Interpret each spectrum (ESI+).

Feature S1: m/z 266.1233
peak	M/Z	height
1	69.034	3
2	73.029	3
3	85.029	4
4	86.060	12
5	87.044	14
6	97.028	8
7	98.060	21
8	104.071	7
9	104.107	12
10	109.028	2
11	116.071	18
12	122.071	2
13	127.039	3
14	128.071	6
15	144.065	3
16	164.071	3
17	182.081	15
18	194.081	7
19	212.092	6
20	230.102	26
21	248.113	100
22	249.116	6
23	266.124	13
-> Tentatively 1-[(3-carboxypropyl)amino]-1-deoxy-fructofuranose, O=C(O)CCCNCC1(O)OC(CO)C(O)C1O or a related isomer (C10H19NO7, [M+H]+). Class: Carboxylic acids and derivatives. Estimated probability 0.51. RT 17 s.
Peak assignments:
  86.060: C4H8NO+
  87.044: C4H7O2+
  97.028: C5H5O2+
  98.060: C5H8NO+
  104.071: C4H10NO2+
  104.107: C5H14NO+
  116.071: C5H10NO2+
  128.071: C6H10NO2+
  182.081: C9H12NO3+ loss of CH8O4
  194.081: C10H12NO3+ loss of H8O4
  212.092: C10H14NO4+ loss of 3 H2O
  230.102: C10H16NO5+ loss of 2 H2O
  248.113: C10H18NO6+ loss of H2O
  266.124: C10H20NO7+ precursor
Ranked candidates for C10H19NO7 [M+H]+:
  1-[(3-carboxypropyl)amino]-1-deoxy-fructofuranose, O=C(O)CCCNCC1(O)OC(CO)C(O)C1O: 37%
  O=C(O)CCCNCC1(O)OCC(O)C(O)C1O: 3%
  none of these: 60%

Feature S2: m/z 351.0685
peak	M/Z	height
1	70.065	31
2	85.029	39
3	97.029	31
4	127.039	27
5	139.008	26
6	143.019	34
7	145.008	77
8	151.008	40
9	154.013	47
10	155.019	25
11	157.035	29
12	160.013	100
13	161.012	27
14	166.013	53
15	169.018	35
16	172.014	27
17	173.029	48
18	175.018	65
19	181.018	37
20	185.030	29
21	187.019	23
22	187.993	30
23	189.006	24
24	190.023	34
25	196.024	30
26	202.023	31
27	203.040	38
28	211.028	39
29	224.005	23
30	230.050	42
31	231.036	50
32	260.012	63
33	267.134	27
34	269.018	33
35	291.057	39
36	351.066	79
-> Fragments with one fitting formula: 127.039 C6H7O3+, 97.029 C5H5O2+, 85.029 C4H5O2+, 70.065 C4H8N+. Possible markers: 70.065 (proline immonium). RT 17 s.

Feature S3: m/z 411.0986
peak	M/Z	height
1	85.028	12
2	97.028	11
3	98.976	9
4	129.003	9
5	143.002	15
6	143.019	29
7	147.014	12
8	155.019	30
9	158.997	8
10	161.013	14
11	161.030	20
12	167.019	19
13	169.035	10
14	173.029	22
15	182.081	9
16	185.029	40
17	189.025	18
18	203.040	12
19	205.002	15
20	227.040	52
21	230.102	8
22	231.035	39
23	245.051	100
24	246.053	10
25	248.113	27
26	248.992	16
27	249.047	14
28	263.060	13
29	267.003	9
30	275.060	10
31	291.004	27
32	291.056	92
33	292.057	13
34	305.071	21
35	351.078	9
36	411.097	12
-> Losses from the precursor: C6H10O5 to 249.047, C6H12O6 to 231.035. Fragments with one fitting formula: 97.028 C5H5O2+, 85.028 C4H5O2+. RT 18 s.

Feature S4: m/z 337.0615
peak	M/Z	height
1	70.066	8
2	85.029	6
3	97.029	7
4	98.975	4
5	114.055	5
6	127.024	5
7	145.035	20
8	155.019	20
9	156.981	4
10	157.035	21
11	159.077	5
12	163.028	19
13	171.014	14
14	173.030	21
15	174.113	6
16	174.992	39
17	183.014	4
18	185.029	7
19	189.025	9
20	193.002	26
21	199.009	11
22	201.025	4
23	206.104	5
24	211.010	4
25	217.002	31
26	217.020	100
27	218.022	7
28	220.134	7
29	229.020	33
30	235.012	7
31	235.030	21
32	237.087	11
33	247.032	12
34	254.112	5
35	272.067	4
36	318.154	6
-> Fragments with one fitting formula: 97.029 C5H5O2+, 85.029 C4H5O2+, 70.066 C4H8N+. RT 20 s.

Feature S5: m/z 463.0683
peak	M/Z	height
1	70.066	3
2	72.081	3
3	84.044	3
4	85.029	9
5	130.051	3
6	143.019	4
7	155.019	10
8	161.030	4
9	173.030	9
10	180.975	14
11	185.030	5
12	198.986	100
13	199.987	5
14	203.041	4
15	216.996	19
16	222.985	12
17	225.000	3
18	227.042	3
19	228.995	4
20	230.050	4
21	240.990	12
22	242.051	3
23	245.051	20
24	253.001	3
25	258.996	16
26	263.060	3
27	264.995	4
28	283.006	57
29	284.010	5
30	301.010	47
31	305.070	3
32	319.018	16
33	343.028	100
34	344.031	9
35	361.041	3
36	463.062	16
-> Losses from the precursor: C6H12O6 to 283.006. Fragments with one fitting formula: 85.029 C4H5O2+. RT 20 s.

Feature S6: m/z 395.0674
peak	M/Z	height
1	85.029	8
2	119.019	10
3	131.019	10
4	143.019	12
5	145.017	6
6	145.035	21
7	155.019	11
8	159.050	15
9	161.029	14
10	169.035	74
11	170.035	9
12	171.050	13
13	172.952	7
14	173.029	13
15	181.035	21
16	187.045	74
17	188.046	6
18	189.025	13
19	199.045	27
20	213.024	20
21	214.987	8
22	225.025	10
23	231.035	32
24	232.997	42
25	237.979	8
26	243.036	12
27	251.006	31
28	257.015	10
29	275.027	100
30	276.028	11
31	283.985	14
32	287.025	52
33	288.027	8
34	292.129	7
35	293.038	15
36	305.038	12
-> Fragments with one fitting formula: 85.029 C4H5O2+. Tentative formulas, best first: C18H16N2NaO5S+, score 0.14. RT 20 s.

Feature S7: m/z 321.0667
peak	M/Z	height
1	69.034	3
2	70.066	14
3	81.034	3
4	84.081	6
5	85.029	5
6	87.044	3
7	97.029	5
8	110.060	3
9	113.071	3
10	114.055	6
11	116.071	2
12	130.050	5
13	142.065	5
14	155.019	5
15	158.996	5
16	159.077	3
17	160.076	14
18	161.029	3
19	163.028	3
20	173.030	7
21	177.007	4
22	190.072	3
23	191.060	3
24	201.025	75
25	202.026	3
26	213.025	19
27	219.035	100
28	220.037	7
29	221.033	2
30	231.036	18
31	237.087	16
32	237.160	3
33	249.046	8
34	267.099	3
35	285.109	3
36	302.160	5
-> Likely metal adduct ion. Estimated probability 0.57. RT 22 s.

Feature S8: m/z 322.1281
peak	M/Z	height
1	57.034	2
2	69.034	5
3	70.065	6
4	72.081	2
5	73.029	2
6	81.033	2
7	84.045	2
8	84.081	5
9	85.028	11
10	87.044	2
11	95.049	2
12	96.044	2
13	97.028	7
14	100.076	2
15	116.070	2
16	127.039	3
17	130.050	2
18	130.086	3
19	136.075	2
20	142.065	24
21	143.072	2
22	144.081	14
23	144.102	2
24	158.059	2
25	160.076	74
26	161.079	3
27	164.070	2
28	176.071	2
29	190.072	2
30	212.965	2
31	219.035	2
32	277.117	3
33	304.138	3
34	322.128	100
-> C16H20NO6+; most likely C16H19NO6 as [M+H]+. No structure assigned. Estimated probability 0.90. RT 24 s.
Peak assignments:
  69.034: C4H5O+
  70.065: C4H8N+
  84.081: C5H10N+
  85.028: C4H5O2+
  97.028: C5H5O2+
  142.065: C10H8N+
  144.081: C10H10N+
  160.076: C10H10NO+
  322.128: C16H20NO6+ precursor

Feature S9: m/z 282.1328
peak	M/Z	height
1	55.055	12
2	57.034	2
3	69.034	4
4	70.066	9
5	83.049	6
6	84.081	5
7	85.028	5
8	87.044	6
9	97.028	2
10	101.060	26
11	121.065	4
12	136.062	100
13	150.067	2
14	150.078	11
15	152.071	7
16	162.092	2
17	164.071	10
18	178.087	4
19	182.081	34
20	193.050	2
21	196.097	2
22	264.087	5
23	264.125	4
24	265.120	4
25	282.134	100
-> Best ion formula, uncertain: C14H20NO5+. Another ion of the same compound would help confirm this. RT 24 s.

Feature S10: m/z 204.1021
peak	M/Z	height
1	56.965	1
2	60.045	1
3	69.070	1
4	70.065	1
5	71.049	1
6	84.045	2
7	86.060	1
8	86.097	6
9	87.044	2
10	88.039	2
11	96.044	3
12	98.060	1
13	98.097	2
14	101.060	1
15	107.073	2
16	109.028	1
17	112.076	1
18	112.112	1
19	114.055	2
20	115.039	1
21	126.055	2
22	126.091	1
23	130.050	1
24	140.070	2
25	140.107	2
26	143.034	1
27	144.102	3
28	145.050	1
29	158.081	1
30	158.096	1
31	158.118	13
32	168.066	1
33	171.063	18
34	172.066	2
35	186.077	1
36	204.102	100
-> Best ion formula, uncertain: C12H14NO2+. Another ion of the same compound would help confirm this. RT 25 s.

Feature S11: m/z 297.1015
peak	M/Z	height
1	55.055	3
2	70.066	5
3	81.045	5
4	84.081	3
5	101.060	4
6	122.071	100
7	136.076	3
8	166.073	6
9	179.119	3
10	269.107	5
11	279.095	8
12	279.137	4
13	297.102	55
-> Best ion formula, uncertain: C12H17N4O3S+. A better scan would help confirm this. Estimated probability 0.76. RT 25 s.
Peak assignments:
  70.066: C4H8N+
  81.045: C4H5N2+
  101.060: C5H9O2+
  122.071: C6H8N3+
  269.107: C11H17N4O2S+ loss of CO
  297.102: C12H17N4O3S+ precursor

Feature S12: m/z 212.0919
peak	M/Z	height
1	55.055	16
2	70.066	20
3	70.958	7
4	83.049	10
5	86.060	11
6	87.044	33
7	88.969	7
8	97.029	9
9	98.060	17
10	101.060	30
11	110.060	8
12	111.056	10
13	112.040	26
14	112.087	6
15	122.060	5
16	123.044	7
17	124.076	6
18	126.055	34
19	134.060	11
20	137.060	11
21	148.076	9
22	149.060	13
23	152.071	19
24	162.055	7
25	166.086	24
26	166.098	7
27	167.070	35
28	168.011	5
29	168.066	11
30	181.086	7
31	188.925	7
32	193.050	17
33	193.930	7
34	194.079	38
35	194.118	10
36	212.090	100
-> Losses from the precursor: CH3NO to 167.070, CH2O2 to 166.086, C2H4O2 to 152.071, C2H5NO2 to 137.060. Fragments with one fitting formula: 168.066 C8H10NO3+, 152.071 C8H10NO2+, 137.060 C8H9O2+, 126.055 C6H8NO2+, 124.076 C7H10NO+, 123.044 C7H7O2+, 122.060 C7H8NO+, 112.040 C5H6NO2+, 110.060 C6H8NO+, 101.060 C5H9O2+, 98.060 C5H8NO+, 97.029 C5H5O2+, 87.044 C4H7O2+, 86.060 C4H8NO+, 83.049 C5H7O+, 70.066 C4H8N+, 55.055 C4H7+. Possible markers: 70.066 (proline immonium). RT 25 s.

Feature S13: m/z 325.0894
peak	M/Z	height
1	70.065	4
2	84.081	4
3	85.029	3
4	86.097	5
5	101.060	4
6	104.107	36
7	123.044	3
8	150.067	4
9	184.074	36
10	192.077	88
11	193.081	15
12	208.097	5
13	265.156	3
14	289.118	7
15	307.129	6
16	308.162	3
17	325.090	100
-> Fragments with one fitting formula: 104.107 C5H14NO+, 86.097 C5H12N+. Possible markers: 104.107 (choline). RT 25 s.

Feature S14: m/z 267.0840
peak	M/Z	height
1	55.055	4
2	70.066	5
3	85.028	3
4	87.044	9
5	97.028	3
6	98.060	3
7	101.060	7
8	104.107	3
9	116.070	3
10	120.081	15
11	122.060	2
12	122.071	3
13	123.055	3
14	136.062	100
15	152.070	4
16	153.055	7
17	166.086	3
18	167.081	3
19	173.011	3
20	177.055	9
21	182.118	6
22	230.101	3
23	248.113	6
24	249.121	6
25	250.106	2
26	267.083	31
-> Fragments with one fitting formula: 153.055 C8H9O3+, 136.062 C5H6N5+, 120.081 C8H10N+, 101.060 C5H9O2+, 87.044 C4H7O2+, 70.066 C4H8N+. Possible markers: 136.062 (protonated adenine), 120.081 (phenylalanine immonium). Tentative formulas, best first: C9H11N6O4+, score 0.18. RT 25 s.

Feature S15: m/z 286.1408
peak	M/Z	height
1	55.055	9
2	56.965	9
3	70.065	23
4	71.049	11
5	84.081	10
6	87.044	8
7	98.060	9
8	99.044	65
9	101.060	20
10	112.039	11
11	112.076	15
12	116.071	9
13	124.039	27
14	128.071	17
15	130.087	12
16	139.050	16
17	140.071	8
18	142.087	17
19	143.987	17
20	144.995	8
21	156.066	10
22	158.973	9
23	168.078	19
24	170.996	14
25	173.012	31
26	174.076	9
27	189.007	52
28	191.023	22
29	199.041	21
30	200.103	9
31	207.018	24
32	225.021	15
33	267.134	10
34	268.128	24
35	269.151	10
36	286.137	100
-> Fragments with one fitting formula: 156.066 C7H10NO3+, 142.087 C7H12NO2+, 140.071 C7H10NO2+, 139.050 C6H7N2O2+, 130.087 C6H12NO2+, 128.071 C6H10NO2+, 124.039 C6H6NO2+, 116.071 C5H10NO2+, 112.076 C6H10NO+, 112.039 C5H6NO2+, 101.060 C5H9O2+, 99.044 C5H7O2+, 98.060 C5H8NO+, 87.044 C4H7O2+, 84.081 C5H10N+, 71.049 C4H7O+, 70.065 C4H8N+, 55.055 C4H7+. Possible markers: 70.065 (proline immonium). RT 26 s.

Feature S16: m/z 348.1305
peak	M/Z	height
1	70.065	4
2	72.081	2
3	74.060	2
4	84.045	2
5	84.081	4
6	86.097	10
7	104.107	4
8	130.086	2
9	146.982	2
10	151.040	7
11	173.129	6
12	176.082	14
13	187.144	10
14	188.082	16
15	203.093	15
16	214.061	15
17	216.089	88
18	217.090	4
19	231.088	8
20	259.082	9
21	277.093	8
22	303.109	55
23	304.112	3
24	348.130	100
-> Likely Kinetin Riboside, OCC1OC(n2cnc3c(NCc4ccco4)ncnc32)C(O)C1O or a close isomer (C15H17N5O5, [M+H]+). Estimated probability 0.71. RT 26 s.
Peak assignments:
  70.065: C4H8N+
  84.081: C5H10N+
  86.097: C5H12N+
  151.040: C8H7O3+
  176.082: C9H10N3O+
  188.082: C10H10N3O+
  203.093: C10H11N4O+
  214.061: C11H8N3O2+
  216.089: C10H10N5O+
  231.088: C11H11N4O2+
  259.082: C12H11N4O3+ loss of C3H7NO2
  277.093: C12H13N4O4+ loss of C3H5NO
  303.109: C14H15N4O4+ loss of CH3NO
  348.130: C15H18N5O5+ precursor
Ranked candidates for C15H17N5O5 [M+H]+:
  Kinetin Riboside, OCC1OC(n2cnc3c(NCc4ccco4)ncnc32)C(O)C1O: 29%
  none of these: 71%

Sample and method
Sample origin: Homo sapiens
Acquired on: Q Exactive
Method: C18 RP-UHPLC Q Exactive positive
Extract: 90% methanol
Material: feces
Swab type: S3
Project: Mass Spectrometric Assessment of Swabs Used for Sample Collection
